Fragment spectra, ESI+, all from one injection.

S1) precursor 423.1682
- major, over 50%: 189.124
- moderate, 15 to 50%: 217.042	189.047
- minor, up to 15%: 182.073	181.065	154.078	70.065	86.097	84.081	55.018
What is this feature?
Tentative formulas, best first: C21H28ClN2O5+, score 0.20. Fragments with one fitting formula: 86.097 C5H12N+, 84.081 C5H10N+, 70.065 C4H8N+, 55.018 C3H3O+. Retention 173 s.

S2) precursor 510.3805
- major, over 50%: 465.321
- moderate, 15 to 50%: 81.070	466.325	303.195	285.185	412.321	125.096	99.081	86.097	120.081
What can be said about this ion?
Fragments with one fitting formula: 125.096 C8H13O+, 120.081 C8H10N+, 99.081 C6H11O+, 86.097 C5H12N+, 81.070 C6H9+. Possible markers: 120.081 (phenylalanine immonium). Retention 182 s.

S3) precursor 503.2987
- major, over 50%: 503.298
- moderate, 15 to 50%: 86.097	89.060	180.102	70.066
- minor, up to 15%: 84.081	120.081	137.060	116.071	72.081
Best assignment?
Fragments with one fitting formula: 137.060 C8H9O2+, 120.081 C8H10N+, 116.071 C5H10NO2+, 89.060 C4H9O2+, 86.097 C5H12N+, 84.081 C5H10N+, 72.081 C4H10N+, 70.066 C4H8N+. Possible markers: 120.081 (phenylalanine immonium), 89.060 (polyethylene glycol unit), 86.097 (leucine or isoleucine immonium). Retention 184 s.

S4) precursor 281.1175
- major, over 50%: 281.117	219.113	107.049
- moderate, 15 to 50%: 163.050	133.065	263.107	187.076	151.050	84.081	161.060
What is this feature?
Losses from the precursor: H2O to 263.107. Fragments with one fitting formula: 107.049 C7H7O+, 84.081 C5H10N+. Possible markers: 84.081 (lysine or pipecolate immonium). Retention 184 s.

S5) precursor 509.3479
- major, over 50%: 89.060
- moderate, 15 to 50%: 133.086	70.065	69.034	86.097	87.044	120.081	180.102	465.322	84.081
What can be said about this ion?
Fragments with one fitting formula: 133.086 C6H13O3+, 120.081 C8H10N+, 89.060 C4H9O2+, 87.044 C4H7O2+, 86.097 C5H12N+, 84.081 C5H10N+, 70.065 C4H8N+, 69.034 C4H5O+. Possible markers: 133.086 (polyethylene glycol unit), 120.081 (phenylalanine immonium), 89.060 (polyethylene glycol unit). Retention 184 s.

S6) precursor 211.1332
- major, over 50%: 147.117 [C11H15+ loss of CH2O2 + H2O]	81.070 [C6H9+]
- moderate, 15 to 50%: 105.070 [C8H9+]	119.086 [C9H11+ loss of C3H8O3]	123.117 [C9H15+ loss of C3H4O3]	175.112 [C12H15O+ loss of 2 H2O]	91.054 [C7H7+]	157.101 [C12H13+ loss of 3 H2O]	121.102 [C9H13+ loss of C3H6O3]	165.128 [C11H17O+ loss of CH2O2]
What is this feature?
Tentatively the lipid FA 12:2;O2 (C12H20O4, [M+H-H2O]+). Confidence 0.50. Retention 185 s.

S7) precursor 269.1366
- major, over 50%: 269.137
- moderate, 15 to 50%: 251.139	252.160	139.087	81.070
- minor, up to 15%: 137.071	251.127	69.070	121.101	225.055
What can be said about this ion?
Losses from the precursor: H2O to 251.127. Fragments with one fitting formula: 139.087 C7H11N2O+, 137.071 C7H9N2O+, 81.070 C6H9+, 69.070 C5H9+. Retention 186 s.

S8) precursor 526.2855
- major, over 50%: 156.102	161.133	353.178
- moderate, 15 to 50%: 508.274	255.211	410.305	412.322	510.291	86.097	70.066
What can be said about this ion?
Fragments with one fitting formula: 161.133 C12H17+, 156.102 C8H14NO2+, 86.097 C5H12N+, 70.066 C4H8N+. Possible markers: 86.097 (leucine or isoleucine immonium), 70.066 (proline immonium). Retention 187 s.

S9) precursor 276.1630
- major, over 50%: 276.162 [C13H26NO3S+ precursor]	232.112
- moderate, 15 to 50%: 95.086 [C7H11+]	81.070 [C6H9+]	230.157 [C12H24NOS+ loss of CH2O2]
- minor, up to 15%: 241.144	209.045	230.118	67.055 [C5H7+]	233.116
Which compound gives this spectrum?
Best ion formula, uncertain: C13H26NO3S+. Confidence 0.80. Retention 191 s.

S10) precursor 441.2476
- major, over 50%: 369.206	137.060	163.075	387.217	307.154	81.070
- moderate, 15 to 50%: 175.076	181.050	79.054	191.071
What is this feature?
Losses from the precursor: 3 H2O to 387.217. Fragments with one fitting formula: 137.060 C8H9O2+, 81.070 C6H9+, 79.054 C6H7+. Retention 204 s.

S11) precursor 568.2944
- major, over 50%: 410.306 [C27H40NO2+]	508.274 [C27H42NO6S+ loss of C2H4O2]	70.065 [C4H8N+]	253.195 [C19H25+]	89.060
- moderate, 15 to 50%: 121.065 [C8H9O+]	157.101 [C12H13+]	412.322 [C27H42NO2+]	411.309	428.317 [C27H42NO3+]
Which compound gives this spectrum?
Likely formula C29H45NO8S ([M+H]+, ion C29H46NO8S+). Confidence 0.74. Retention 207 s.

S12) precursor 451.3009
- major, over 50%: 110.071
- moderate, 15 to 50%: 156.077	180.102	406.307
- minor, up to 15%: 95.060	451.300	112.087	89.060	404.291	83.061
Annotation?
Fragments with one fitting formula: 156.077 C6H10N3O2+, 112.087 C5H10N3+, 110.071 C5H8N3+, 95.060 C5H7N2+, 89.060 C4H9O2+, 83.061 C4H7N2+. Possible markers: 110.071 (histidine immonium). Retention 207 s.

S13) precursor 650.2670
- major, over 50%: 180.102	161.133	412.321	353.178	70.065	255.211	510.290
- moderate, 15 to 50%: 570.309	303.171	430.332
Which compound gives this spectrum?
Losses from the precursor: SO3 to 570.309. Fragments with one fitting formula: 161.133 C12H17+, 70.065 C4H8N+. Possible markers: 70.065 (proline immonium). Retention 208 s.

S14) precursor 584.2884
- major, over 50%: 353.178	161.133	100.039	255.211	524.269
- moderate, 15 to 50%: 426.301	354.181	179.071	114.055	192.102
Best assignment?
Losses from the precursor: C2H4O2 to 524.269. Fragments with one fitting formula: 161.133 C12H17+, 114.055 C5H8NO2+, 100.039 C4H6NO2+. Retention 210 s.

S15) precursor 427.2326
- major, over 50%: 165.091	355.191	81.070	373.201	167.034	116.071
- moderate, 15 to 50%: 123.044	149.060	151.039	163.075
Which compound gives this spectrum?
Losses from the precursor: 3 H2O to 373.201. Fragments with one fitting formula: 165.091 C10H13O2+, 123.044 C7H7O2+, 116.071 C5H10NO2+, 81.070 C6H9+. Retention 212 s.

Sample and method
Organism or sample type: Homo sapiens
MS platform: Q Exactive
Preparation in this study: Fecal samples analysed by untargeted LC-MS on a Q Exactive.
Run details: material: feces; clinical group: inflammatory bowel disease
Title: IBD Stool Samples Metabolomics
